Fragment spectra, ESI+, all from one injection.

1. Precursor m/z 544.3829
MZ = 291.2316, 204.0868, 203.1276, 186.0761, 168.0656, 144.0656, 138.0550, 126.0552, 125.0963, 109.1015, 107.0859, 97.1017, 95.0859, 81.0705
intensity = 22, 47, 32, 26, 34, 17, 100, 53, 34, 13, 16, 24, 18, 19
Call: Best ion formula, uncertain: C29H54NO8+. Another ion of the same compound would help confirm this. It comes off at 9.9 min.
Fragment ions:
291.2316 C19H31O2+
204.0868 C8H14NO5+
203.1276 C10H19O4+
186.0761 C8H12NO4+
168.0656 C8H10NO3+
144.0656 C6H10NO3+
138.0550 C7H8NO2+
126.0552 C6H8NO2+
125.0963 C8H13O+
109.1015 C8H13+
107.0859 C8H11+
97.1017 C7H13+
95.0859 C7H11+
81.0705 C6H9+

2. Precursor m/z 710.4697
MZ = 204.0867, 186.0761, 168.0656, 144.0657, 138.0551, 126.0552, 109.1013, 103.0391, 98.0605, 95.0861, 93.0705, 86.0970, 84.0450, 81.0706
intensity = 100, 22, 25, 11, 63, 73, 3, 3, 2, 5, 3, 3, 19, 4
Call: Small ions: 168.0656 C8H10NO3+, 144.0657 C6H10NO3+, 138.0551 C7H8NO2+, 126.0552 C6H8NO2+, 95.0861 C7H11+, 84.0450 C4H6NO+. Formula: undetermined. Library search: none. It comes off at 9.9 min.

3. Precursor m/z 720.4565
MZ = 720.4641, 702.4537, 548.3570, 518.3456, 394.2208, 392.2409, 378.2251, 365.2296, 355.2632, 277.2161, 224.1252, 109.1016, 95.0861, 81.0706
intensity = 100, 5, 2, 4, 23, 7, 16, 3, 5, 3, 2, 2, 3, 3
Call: Small ions: 109.1016 C8H13+, 95.0861 C7H11+, 81.0706 C6H9+. Formula: undetermined. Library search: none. It comes off at 9.9 min.

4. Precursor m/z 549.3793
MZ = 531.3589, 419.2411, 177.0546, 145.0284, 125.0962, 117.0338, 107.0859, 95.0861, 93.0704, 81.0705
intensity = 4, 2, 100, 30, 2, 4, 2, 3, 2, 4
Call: Tentative formulas, best first: C32H53O7+ 0.85. The first would be C32H52O7 as [M+H]+. If C32H53O7+: fragments: 177.0546 C10H9O3+, 145.0284 C9H5O2+, 117.0338 C8H5O+, 81.0705 C6H9+. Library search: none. It comes off at 9.9 min.

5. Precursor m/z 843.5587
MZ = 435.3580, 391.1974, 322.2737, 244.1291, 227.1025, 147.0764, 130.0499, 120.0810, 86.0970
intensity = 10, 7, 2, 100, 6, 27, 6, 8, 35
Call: Best ion formula, uncertain: C45H75N6O9+. Class: Polypeptides. It comes off at 9.9 min.
Fragment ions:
435.3580 C26H47N2O3+
244.1291 C10H18N3O4+
227.1025 C10H15N2O4+
147.0764 C5H11N2O3+
130.0499 C5H8NO3+
120.0810 C8H10N+
86.0970 C5H12N+

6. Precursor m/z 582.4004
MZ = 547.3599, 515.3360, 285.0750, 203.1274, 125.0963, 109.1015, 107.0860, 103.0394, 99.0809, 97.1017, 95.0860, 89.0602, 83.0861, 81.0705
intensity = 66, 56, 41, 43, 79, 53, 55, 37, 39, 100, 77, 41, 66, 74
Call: Best ion formula, uncertain: C32H56NO8+. It comes off at 10.0 min.
Fragment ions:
515.3360 C31H47O6+ (CH9NO2 lost)
285.0750 C16H13O5+
203.1274 C10H19O4+
125.0963 C8H13O+
109.1015 C8H13+
107.0860 C8H11+
103.0394 C4H7O3+
99.0809 C6H11O+
97.1017 C7H13+
95.0860 C7H11+
83.0861 C6H11+
81.0705 C6H9+

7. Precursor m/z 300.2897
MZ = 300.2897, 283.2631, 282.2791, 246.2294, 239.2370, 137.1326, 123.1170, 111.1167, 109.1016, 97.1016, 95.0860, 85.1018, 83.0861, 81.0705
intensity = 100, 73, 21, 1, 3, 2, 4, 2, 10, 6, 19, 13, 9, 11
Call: Likely Palmitoylethanolamide, CCCCCCCCCCCCCCCC(=O)NCCO or a close isomer (C18H37NO2, [M+H]+). Class: Organonitrogen compounds. It comes off at 10.0 min.
Fragment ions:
300.2897 precursor
283.2631 C18H35O2+ (NH3 lost)
282.2791 C18H36NO+ (H2O lost)
239.2370 C16H31O+ (C2H7NO lost)
123.1170 C9H15+ (C9H23NO2 lost)
109.1016 C8H13+ (C10H25NO2 lost)
97.1016 C7H13+
95.0860 C7H11+
85.1018 C6H13+
83.0861 C6H11+
81.0705 C6H9+
Structure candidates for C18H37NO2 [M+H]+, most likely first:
Palmitoylethanolamide, CCCCCCCCCCCCCCCC(=O)NCCO, p=76%
2-aminoethyl hexadecanoate, CCCCCCCCCCCCCCCC(=O)OCCN, p=4%
not listed, p=20%

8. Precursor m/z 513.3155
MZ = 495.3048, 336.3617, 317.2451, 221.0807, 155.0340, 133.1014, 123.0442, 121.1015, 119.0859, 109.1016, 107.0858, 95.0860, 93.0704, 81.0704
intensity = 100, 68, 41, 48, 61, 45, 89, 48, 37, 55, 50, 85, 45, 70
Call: Precursor loses H2O to 495.3048. Small ions: 133.1014 C10H13+, 123.0442 C7H7O2+, 121.1015 C9H13+, 119.0859 C9H11+, 109.1016 C8H13+, 107.0858 C8H11+, 95.0860 C7H11+, 93.0704 C7H9+, 81.0704 C6H9+. Formula: undetermined. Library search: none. It comes off at 10.0 min.

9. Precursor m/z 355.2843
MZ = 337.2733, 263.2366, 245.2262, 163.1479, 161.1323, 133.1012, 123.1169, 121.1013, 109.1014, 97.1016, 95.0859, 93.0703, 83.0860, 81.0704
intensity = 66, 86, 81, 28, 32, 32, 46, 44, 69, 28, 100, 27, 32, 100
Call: Likely formula C21H38O4 ([M+H]+, ion C21H39O4+). It comes off at 10.0 min.
Fragment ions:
337.2733 C21H37O3+ (H2O lost)
263.2366 C18H31O+ (C3H8O3 lost)
245.2262 C18H29+ (C3H10O4 lost)
163.1479 C12H19+ (C9H20O4 lost)
161.1323 C12H17+ (C9H22O4 lost)
133.1012 C10H13+
123.1169 C9H15+
121.1013 C9H13+
109.1014 C8H13+
97.1016 C7H13+
95.0859 C7H11+
93.0703 C7H9+
83.0860 C6H11+
81.0704 C6H9+

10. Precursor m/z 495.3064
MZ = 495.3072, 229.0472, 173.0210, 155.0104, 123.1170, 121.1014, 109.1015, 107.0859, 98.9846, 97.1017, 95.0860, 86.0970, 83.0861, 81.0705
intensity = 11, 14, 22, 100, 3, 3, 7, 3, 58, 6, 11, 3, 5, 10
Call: Likely formula C24H47O8P ([M+H]+, ion C24H48O8P+). It comes off at 10.0 min.
Fragment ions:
495.3072 precursor
229.0472 C6H14O7P+
173.0210 C3H10O6P+
155.0104 C3H8O5P+
109.1015 C8H13+
98.9846 H4O4P+
97.1017 C7H13+
95.0860 C7H11+
83.0861 C6H11+
81.0705 C6H9+

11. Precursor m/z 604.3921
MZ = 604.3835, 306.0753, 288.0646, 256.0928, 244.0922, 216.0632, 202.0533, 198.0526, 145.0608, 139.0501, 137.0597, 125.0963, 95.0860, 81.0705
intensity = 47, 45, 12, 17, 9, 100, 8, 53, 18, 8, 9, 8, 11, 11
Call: Small ions: 145.0608 C5H9N2O3+, 139.0501 C6H7N2O2+, 125.0963 C8H13O+, 95.0860 C7H11+, 81.0705 C6H9+. Formula: undetermined. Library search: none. It comes off at 10.0 min.

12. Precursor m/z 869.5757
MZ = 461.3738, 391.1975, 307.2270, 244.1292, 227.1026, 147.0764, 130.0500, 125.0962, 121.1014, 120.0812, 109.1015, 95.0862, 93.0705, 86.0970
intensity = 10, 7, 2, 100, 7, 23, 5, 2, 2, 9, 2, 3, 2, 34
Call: Likely formula C47H76N6O9 ([M+H]+, ion C47H77N6O9+). It comes off at 10.0 min.
Fragment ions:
461.3738 C28H49N2O3+
244.1292 C10H18N3O4+
227.1026 C10H15N2O4+
147.0764 C5H11N2O3+
130.0500 C5H8NO3+
120.0812 C8H10N+
86.0970 C5H12N+

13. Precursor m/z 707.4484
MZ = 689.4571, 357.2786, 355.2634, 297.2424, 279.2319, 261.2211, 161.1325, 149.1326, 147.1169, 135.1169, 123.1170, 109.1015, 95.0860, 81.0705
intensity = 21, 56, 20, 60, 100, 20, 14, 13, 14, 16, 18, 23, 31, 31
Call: Small ions: 161.1325 C12H17+, 149.1326 C11H17+, 147.1169 C11H15+, 135.1169 C10H15+, 123.1170 C9H15+, 109.1015 C8H13+, 95.0860 C7H11+, 81.0705 C6H9+. Tentative formulas, best first: C38H63N2O10+ 0.19. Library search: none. It comes off at 10.0 min.

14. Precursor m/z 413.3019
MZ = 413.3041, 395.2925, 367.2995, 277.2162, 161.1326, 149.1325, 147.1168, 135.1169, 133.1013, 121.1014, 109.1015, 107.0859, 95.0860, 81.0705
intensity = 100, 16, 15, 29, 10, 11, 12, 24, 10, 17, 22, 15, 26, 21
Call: Best ion formula, uncertain: C25H42NaO3+. Another ion of the same compound would help confirm this. It comes off at 10.0 min.
Fragment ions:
413.3041 precursor
395.2925 C25H40NaO2+ (H2O lost)
277.2162 C18H29O2+ (C7H13NaO lost)
161.1326 C12H17+
149.1325 C11H17+
147.1168 C11H15+
135.1169 C10H15+
133.1013 C10H13+
121.1014 C9H13+
109.1015 C8H13+
107.0859 C8H11+
95.0860 C7H11+
81.0705 C6H9+

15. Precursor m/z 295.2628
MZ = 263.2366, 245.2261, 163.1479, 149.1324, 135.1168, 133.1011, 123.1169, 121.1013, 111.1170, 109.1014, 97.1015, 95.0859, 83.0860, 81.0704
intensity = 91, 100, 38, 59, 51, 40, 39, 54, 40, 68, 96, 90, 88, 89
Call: Likely formula C19H34O2 ([M+H]+, ion C19H35O2+). Class: Fatty Acyls. It comes off at 10.0 min.
Fragment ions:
263.2366 C18H31O+ (CH4O lost)
245.2261 C18H29+ (CH6O2 lost)
163.1479 C12H19+ (C7H16O2 lost)
149.1324 C11H17+ (C8H18O2 lost)
135.1168 C10H15+ (C9H20O2 lost)
133.1011 C10H13+ (C9H22O2 lost)
123.1169 C9H15+ (C10H20O2 lost)
121.1013 C9H13+ (C10H22O2 lost)
111.1170 C8H15+ (C11H20O2 lost)
109.1014 C8H13+ (C11H22O2 lost)
97.1015 C7H13+ (C12H22O2 lost)
95.0859 C7H11+
83.0860 C6H11+
81.0704 C6H9+

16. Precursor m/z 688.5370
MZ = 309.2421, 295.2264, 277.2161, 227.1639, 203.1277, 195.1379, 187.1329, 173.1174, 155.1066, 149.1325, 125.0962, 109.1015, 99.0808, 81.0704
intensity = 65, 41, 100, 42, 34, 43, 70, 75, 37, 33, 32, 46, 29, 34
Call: Tentative formulas, best first: C38H74NO9+ 0.52. The first would be C38H73NO9 as [M+H]+. If C38H74NO9+: peaks explained: 309.2421 C19H33O3+, 295.2264 C18H31O3+, 277.2161 C18H29O2+, 227.1639 C13H23O3+, 203.1277 C10H19O4+, 195.1379 C12H19O2+, 187.1329 C10H19O3+, 173.1174 C9H17O3+, 155.1066 C9H15O2+, 149.1325 C11H17+, 125.0962 C8H13O+, 109.1015 C8H13+, 99.0808 C6H11O+, 81.0704 C6H9+. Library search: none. It comes off at 10.1 min.

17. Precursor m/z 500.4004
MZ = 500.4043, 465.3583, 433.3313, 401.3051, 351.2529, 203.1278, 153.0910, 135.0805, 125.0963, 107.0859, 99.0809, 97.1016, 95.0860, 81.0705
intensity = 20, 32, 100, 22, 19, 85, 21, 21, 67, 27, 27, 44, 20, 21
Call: Small ions: 135.0805 C9H11O+, 125.0963 C8H13O+, 107.0859 C8H11+, 99.0809 C6H11O+, 97.1016 C7H13+, 95.0860 C7H11+, 81.0705 C6H9+. Formula: undetermined. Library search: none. It comes off at 10.1 min.

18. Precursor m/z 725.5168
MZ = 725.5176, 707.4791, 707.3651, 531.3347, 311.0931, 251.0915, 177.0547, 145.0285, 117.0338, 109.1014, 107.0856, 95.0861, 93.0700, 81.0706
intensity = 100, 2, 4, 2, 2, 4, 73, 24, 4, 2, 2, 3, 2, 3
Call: Tentative formulas, best first: C39H74NaO10+ 0.18. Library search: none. It comes off at 10.1 min.

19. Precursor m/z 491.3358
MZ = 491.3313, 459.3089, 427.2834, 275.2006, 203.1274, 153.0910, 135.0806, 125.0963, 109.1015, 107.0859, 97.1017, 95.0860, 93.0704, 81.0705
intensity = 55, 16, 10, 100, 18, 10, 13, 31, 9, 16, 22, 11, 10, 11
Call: Precursor loses CH4O to 459.3089. Tentative formulas, best first: C29H47O6+ 0.85. If C29H47O6+: fragment formulas: 459.3089 C28H43O5+, 427.2834 C27H39O4+, 275.2006 C18H27O2+, 203.1274 C10H19O4+, 153.0910 C9H13O2+, 135.0806 C9H11O+, 125.0963 C8H13O+, 109.1015 C8H13+, 107.0859 C8H11+, 97.1017 C7H13+, 95.0860 C7H11+, 93.0704 C7H9+, 81.0705 C6H9+. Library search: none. It comes off at 10.2 min.

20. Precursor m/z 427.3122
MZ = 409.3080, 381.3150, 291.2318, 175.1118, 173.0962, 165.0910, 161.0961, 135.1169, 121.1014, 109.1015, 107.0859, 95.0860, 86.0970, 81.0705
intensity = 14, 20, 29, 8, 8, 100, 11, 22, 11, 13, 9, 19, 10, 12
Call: Small ions: 135.1169 C10H15+, 121.1014 C9H13+, 109.1015 C8H13+, 107.0859 C8H11+, 95.0860 C7H11+, 86.0970 C5H12N+, 81.0705 C6H9+. Formula: undetermined. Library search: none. It comes off at 10.2 min.

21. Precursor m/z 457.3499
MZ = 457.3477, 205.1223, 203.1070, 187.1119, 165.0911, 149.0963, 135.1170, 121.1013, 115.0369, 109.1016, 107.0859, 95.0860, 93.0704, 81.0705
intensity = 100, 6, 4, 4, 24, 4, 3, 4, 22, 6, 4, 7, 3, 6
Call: Small ions: 149.0963 C10H13O+, 135.1170 C10H15+, 121.1013 C9H13+, 109.1016 C8H13+, 107.0859 C8H11+, 95.0860 C7H11+, 93.0704 C7H9+, 81.0705 C6H9+. Formula: undetermined. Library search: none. It comes off at 10.2 min.

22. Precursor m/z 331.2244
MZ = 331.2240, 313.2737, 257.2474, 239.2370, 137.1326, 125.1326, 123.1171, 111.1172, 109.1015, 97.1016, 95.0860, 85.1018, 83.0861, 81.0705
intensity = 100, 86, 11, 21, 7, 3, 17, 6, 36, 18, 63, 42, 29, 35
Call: The ion is C19H32NaO3+. Another ion of the same compound would help confirm this. It comes off at 10.2 min.
Fragment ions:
331.2240 precursor
239.2370 C16H31O+ (C3HNaO2 lost)
137.1326 C10H17+ (C9H15NaO3 lost)
123.1171 C9H15+
111.1172 C8H15+
109.1015 C8H13+
97.1016 C7H13+
95.0860 C7H11+
85.1018 C6H13+
83.0861 C6H11+
81.0705 C6H9+

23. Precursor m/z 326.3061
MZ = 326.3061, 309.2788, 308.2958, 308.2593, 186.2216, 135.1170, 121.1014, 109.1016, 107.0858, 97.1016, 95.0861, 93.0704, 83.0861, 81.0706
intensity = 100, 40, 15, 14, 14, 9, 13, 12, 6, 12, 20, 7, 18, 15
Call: Tentatively the lipid NAE 18:1 (C20H39NO2, [M+H]+). It comes off at 10.2 min.
Fragment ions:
326.3061 precursor
309.2788 C20H37O2+ (NH3 lost)
308.2958 C20H38NO+ (H2O lost)
186.2216 C12H28N+ (C8H12O2 lost)
135.1170 C10H15+ (C10H25NO2 lost)
121.1014 C9H13+
109.1016 C8H13+
107.0858 C8H11+
97.1016 C7H13+
95.0861 C7H11+
93.0704 C7H9+
83.0861 C6H11+
81.0706 C6H9+

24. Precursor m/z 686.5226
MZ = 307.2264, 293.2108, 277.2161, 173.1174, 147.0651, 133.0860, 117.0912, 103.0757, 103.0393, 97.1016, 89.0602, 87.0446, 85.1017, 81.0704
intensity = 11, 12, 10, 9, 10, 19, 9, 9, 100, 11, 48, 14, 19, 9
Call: Small ions: 173.1174 C9H17O3+, 133.0860 C6H13O3+, 117.0912 C6H13O2+, 103.0757 C5H11O2+, 103.0393 C4H7O3+, 97.1016 C7H13+, 89.0602 C4H9O2+, 87.0446 C4H7O2+, 85.1017 C6H13+, 81.0704 C6H9+. Tentative formulas, best first: C38H72NO9+ 0.16. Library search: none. It comes off at 10.2 min.

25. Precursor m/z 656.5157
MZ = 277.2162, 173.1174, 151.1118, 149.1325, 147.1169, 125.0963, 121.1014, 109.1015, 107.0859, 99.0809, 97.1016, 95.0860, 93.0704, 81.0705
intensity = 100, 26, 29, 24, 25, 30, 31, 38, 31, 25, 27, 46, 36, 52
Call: Small ions: 173.1174 C9H17O3+, 151.1118 C10H15O+, 149.1325 C11H17+, 147.1169 C11H15+, 125.0963 C8H13O+, 121.1014 C9H13+, 109.1015 C8H13+, 107.0859 C8H11+, 99.0809 C6H11O+, 97.1016 C7H13+, 95.0860 C7H11+, 93.0704 C7H9+, 81.0705 C6H9+. Formula: undetermined. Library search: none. It comes off at 10.2 min.

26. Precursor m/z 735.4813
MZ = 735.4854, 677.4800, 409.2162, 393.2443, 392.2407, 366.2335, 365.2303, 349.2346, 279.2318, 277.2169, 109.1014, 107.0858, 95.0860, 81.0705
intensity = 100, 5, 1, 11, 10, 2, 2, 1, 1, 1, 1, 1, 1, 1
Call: Small ions: 109.1014 C8H13+, 107.0858 C8H11+, 95.0860 C7H11+, 81.0705 C6H9+. Formula: undetermined. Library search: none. It comes off at 10.2 min.

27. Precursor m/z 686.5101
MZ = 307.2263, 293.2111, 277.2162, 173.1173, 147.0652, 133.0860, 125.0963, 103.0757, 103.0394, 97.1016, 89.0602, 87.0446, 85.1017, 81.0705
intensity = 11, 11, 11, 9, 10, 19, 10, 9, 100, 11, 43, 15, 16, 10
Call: Small ions: 133.0860 C6H13O3+, 125.0963 C8H13O+, 103.0757 C5H11O2+, 103.0394 C4H7O3+, 97.1016 C7H13+, 89.0602 C4H9O2+, 87.0446 C4H7O2+, 85.1017 C6H13+, 81.0705 C6H9+. Formula: undetermined. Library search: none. It comes off at 10.2 min.

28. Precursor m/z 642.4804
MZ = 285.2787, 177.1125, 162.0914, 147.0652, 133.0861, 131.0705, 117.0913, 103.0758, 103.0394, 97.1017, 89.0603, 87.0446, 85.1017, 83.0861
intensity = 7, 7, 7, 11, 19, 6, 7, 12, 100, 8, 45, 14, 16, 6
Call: Tentatively CCCCCCCCCCCCCCOCCOCCOCCOCCOCCOCCOCCOCCOCC(=O)O or a related isomer (C32H64O11, [M+NH4]+). Class: Carboxylic acids and derivatives. It comes off at 10.2 min.
Fragment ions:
285.2787 C18H37O2+
177.1125 C8H17O4+
162.0914 C10H12NO+
147.0652 C6H11O4+
133.0861 C6H13O3+
131.0705 C6H11O3+
117.0913 C6H13O2+
103.0758 C5H11O2+
103.0394 C4H7O3+
97.1017 C7H13+
89.0603 C4H9O2+
87.0446 C4H7O2+
85.1017 C6H13+
83.0861 C6H11+
Structure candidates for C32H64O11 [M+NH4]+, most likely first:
CCCCCCCCCCCCCCOCCOCCOCCOCCOCCOCCOCCOCCOCC(=O)O, p=59%
not listed, p=41%

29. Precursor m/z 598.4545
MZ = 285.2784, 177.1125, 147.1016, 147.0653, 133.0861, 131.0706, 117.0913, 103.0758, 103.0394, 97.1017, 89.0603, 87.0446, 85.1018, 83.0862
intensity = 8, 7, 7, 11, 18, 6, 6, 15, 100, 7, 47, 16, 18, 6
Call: Likely CCCCCCCCCCCCCCOCCOCCOCCOCCOCCOCCOCCOCC(=O)O or a close isomer (C30H60O10, [M+NH4]+). Class: Carboxylic acids and derivatives. It comes off at 10.3 min.
Fragment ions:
285.2784 C18H37O2+
177.1125 C8H17O4+
147.1016 C7H15O3+
147.0653 C6H11O4+
133.0861 C6H13O3+
131.0706 C6H11O3+
117.0913 C6H13O2+
103.0758 C5H11O2+
103.0394 C4H7O3+
97.1017 C7H13+
89.0603 C4H9O2+
87.0446 C4H7O2+
85.1018 C6H13+
83.0862 C6H11+
Structure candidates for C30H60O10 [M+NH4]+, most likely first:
CCCCCCCCCCCCCCOCCOCCOCCOCCOCCOCCOCCOCC(=O)O, p=72%
not listed, p=28%

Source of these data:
Organism or sample type: Mus musculus
MS platform: Q Exactive
Preparation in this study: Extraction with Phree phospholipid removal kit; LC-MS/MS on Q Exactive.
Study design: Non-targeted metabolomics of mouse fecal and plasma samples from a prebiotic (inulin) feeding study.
Sample metadata: extract: Phree phospholipid removal kit; treatment: inulin prebiotic; material: feces
Title: Plasma and Fecal Samples
Keywords: metabolomics, plasma
